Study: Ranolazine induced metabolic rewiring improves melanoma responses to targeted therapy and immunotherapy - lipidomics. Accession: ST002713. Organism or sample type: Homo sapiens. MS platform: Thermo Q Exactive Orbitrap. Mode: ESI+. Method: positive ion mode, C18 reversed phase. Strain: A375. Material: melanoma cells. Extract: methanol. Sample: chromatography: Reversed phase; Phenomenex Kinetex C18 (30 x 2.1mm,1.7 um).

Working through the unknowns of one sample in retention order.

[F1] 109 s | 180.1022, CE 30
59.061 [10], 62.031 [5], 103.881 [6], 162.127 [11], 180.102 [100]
Best ion formula, uncertain: C10H14NO2+.

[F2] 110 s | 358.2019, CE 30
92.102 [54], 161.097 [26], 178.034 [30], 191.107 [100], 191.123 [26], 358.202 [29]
[M+NH4]+ of C21H24O4; probably Bisphenol A diglycidyl ether, CC(C)(c1ccc(OCC2CO2)cc1)c1ccc(OCC2CO2)cc1 or a near isomer. Class: Benzene and substituted derivatives. Confidence 0.84.
Assigned peaks: 161.097 = C11H13O+ loss of C10H15NO3 | 191.107 = C12H15O2+ loss of C9H13NO2 | 358.202 = C21H28NO4+ (precursor)
Ranked candidates for C21H24O4 [M+NH4]+: Bisphenol A diglycidyl ether, CC(C)(c1ccc(OCC2CO2)cc1)c1ccc(OCC2CO2)cc1 0.48 | CC(C)(c1ccc(OC=CCO)cc1)c1ccc(OCC2CO2)cc1 (in silico) 0.03 | something else 0.49

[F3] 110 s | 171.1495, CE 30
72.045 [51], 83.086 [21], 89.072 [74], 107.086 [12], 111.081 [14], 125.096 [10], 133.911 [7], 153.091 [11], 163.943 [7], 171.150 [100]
Tentatively 3-Cyclohexyl-1,1-dimethylurea, CN(C)C(=O)NC1CCCCC1 (C9H18N2O, [M+H]+). Confidence 0.63. The spectrum may be mixed.
Assigned peaks: 72.045 = C3H6NO+ loss of C6H13N | 83.086 = C6H11+ loss of C3H8N2O | 89.072 = C3H9N2O+ loss of C6H10 | 107.086 = C8H11+ loss of CH8N2O | 111.081 = C7H11O+ loss of C2H8N2 | 125.096 = C8H13O+ loss of CH6N2 | 171.150 = C9H19N2O+ (precursor)
Ranked candidates for C9H18N2O [M+H]+: 3-Cyclohexyl-1,1-dimethylurea, CN(C)C(=O)NC1CCCCC1 0.63 | something else 0.37

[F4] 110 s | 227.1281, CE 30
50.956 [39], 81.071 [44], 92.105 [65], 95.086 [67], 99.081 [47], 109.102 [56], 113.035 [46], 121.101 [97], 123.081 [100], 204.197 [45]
Best ion formula, uncertain: C12H19O4+. Confidence 0.73. The spectrum may be mixed.
Assigned peaks: 81.071 = C6H9+ loss of C6H10O4 | 95.086 = C7H11+ loss of C5H8O4 | 99.081 = C6H11O+ loss of C6H8O3 | 109.102 = C8H13+ loss of C4H6O4 | 121.101 = C9H13+ loss of C3H6O4 | 123.081 = C8H11O+ loss of C4H8O3

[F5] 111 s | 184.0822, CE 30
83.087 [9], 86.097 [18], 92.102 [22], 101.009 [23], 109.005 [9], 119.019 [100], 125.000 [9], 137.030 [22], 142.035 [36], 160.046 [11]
Mass differences fit C3H6 to 142.035. No formula scored well. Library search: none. The spectrum may be mixed.

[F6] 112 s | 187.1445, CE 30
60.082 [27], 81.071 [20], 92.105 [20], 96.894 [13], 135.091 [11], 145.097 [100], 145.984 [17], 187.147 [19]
Best ion formula, uncertain: C9H19N2O2+. A better scan would help confirm this. Confidence 0.70. The spectrum may be mixed.
Assigned peaks: 60.082 = C3H10N+ loss of C6H9NO2 | 81.071 = C6H9+ loss of C3H10N2O2 | 145.097 = C6H13N2O2+ loss of C3H6

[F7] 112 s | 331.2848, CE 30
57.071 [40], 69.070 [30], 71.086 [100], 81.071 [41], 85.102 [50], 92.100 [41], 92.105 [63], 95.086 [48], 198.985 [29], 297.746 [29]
A weak lead: MG 16:0, C19H38O4, [M+H]+. Confidence 0.53.
Assigned peaks: 57.071 = C4H9+ | 69.070 = C5H9+ | 71.086 = C5H11+ | 81.071 = C6H9+ | 85.102 = C6H13+ | 95.086 = C7H11+

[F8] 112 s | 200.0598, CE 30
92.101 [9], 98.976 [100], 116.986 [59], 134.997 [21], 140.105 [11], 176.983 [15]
Reads as calcium adduct ion (CaC7H14NO3+). Confidence 0.78. The spectrum may be mixed.

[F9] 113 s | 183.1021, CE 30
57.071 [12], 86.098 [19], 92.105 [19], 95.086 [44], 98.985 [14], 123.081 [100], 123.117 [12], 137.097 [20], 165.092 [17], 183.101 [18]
Mass differences fit C2H4O2 to 123.081. Small ions: 137.097 C9H13O+, 123.117 C9H15+, 123.081 C8H11O+, 95.086 C7H11+. No formula scored well. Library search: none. The spectrum may be mixed.

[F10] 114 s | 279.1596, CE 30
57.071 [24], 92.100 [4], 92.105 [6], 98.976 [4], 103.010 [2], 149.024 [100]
Tentatively MEHP, CCCCC(CC)COC(=O)c1ccccc1C(=O)O (C16H22O4, [M+H]+). Confidence 0.53.
Assigned peaks: 57.071 = C4H9+ | 149.024 = C8H5O3+ loss of C8H18O
Ranked candidates for C16H22O4 [M+H]+: MEHP, CCCCC(CC)COC(=O)c1ccccc1C(=O)O 0.53 | Dibutyl phthalate, CCCCOC(=O)c1ccccc1C(=O)OCCCC 0.08 | Octyl hydrogen phthalate, CCCCCCCCOC(=O)c1ccccc1C(=O)O 0.06 | Diisobutyl phthalate, CC(C)COC(=O)c1ccccc1C(=O)OCC(C)C 0.04 | something else 0.29

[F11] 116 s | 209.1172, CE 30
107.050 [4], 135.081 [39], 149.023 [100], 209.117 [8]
Ion formula C12H17O3+; adduct and structure open. Possibly formed in the source. Some main peaks are unassigned, so the spectrum may be mixed. The spectrum may be mixed.

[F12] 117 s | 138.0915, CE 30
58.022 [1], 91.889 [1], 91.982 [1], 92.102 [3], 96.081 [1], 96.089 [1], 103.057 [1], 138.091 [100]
Likely formula C8H11NO ([M+H]+, ion C8H12NO+).

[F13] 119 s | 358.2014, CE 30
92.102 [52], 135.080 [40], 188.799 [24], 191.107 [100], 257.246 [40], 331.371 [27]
Ion formula C21H28NO4+; adduct and structure open. A better scan would help confirm this. Some main peaks are unassigned, so the spectrum may be mixed.

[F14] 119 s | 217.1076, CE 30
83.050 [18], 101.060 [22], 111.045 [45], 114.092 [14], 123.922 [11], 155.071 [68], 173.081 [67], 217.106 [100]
Small ions: 155.071 C8H11O3+, 114.092 C6H12NO+, 111.045 C6H7O2+, 101.060 C5H9O2+, 83.050 C5H7O+. No formula scored well. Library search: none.

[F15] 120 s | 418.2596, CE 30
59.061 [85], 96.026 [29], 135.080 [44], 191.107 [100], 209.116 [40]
Best ion formula, uncertain: C24H36NO5+. This spectrum alone may not be enough to confirm it. The spectrum may be mixed.
